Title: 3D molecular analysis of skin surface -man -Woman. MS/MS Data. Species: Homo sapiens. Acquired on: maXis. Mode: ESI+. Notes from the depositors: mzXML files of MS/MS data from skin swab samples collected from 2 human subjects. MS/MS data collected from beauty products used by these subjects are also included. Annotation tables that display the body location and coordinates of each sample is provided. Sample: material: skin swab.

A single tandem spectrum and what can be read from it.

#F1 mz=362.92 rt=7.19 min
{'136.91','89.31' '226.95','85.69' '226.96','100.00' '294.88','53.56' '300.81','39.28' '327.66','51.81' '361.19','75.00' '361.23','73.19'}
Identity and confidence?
Likely inorganic or metal-containing ion. Confidence 0.65.
